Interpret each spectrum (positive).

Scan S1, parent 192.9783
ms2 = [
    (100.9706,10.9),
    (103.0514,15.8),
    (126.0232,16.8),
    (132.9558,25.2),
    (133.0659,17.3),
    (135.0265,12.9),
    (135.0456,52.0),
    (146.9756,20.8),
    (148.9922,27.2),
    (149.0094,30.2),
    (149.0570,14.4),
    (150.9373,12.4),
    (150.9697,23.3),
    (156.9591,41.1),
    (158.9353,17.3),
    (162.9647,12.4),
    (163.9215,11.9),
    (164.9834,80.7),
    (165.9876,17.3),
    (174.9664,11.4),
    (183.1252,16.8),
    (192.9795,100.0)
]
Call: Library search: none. No formula scored well. Neutral losses: H2O to 174.9664, CO to 164.9834, C2H4O2 to 132.9558. RT = 1.5 min

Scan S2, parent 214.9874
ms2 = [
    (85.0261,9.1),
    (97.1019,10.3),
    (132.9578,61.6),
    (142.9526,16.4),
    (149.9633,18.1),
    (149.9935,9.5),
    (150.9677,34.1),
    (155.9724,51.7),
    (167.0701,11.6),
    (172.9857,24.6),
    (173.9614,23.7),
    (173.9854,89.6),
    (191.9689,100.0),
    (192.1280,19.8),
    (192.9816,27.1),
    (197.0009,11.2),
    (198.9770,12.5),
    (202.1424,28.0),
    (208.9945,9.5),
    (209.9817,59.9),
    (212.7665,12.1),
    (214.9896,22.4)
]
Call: Likely inorganic or metal-containing ion. RT = 1.6 min

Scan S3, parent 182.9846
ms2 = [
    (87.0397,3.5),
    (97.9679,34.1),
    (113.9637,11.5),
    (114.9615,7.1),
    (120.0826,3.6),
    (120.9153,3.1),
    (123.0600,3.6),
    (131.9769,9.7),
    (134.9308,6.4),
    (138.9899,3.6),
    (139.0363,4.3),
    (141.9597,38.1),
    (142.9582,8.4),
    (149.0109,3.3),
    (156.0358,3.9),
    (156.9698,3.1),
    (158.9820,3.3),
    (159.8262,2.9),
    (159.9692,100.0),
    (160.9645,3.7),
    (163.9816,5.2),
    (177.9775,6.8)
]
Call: Likely inorganic or metal-containing ion. RT = 1.7 min

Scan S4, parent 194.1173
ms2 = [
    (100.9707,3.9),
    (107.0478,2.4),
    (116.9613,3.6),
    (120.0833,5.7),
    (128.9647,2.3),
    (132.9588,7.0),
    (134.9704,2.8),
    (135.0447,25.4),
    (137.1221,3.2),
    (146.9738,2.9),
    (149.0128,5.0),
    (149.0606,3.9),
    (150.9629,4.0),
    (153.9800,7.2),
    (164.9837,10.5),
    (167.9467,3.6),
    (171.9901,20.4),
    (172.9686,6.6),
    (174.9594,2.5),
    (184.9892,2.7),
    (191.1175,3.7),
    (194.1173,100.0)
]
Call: Best ion formula, uncertain: C11H16NO2+. RT = 1.6 min

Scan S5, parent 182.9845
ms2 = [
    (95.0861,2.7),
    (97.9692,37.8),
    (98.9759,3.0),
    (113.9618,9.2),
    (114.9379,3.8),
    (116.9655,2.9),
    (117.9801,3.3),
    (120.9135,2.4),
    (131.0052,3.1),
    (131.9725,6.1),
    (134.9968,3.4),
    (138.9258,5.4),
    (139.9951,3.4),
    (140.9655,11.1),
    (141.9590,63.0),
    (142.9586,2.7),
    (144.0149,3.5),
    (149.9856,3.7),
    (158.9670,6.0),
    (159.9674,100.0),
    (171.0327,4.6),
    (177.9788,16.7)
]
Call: Likely inorganic or metal-containing ion. RT = 1.6 min

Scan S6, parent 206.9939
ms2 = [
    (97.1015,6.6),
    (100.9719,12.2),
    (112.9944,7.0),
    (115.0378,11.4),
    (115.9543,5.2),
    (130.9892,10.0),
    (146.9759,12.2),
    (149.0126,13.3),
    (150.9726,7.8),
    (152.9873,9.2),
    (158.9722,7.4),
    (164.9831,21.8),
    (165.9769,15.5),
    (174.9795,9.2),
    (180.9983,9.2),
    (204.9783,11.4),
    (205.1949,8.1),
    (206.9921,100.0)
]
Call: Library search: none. No formula scored well. Neutral losses: C2H2O to 164.9831. RT = 1.6 min

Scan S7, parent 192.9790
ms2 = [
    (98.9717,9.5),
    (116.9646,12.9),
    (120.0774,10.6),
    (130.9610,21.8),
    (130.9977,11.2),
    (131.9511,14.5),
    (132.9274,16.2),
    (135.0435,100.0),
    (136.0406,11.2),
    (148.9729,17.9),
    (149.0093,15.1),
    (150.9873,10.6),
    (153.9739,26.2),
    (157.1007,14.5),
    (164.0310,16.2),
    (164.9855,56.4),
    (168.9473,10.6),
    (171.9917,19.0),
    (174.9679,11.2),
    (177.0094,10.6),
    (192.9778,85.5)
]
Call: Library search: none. No formula scored well. Neutral losses: H2O to 174.9679, CO to 164.9855. RT = 1.6 min

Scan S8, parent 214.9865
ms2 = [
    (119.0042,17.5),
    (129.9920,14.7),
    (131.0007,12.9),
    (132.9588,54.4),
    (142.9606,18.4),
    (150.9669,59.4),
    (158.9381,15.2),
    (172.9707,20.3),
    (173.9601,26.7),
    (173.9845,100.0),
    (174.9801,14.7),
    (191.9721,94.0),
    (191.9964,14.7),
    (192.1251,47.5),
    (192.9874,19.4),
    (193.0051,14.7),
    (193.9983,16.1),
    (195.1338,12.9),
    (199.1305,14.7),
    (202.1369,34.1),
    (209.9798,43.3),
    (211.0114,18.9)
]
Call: Likely inorganic or metal-containing ion. This scan alone may not settle the call. RT = 1.6 min

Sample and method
MS platform: maXis
This injection: run type: blank; method: reverse phase C18, ESI positive, maXis Impact HD
Study: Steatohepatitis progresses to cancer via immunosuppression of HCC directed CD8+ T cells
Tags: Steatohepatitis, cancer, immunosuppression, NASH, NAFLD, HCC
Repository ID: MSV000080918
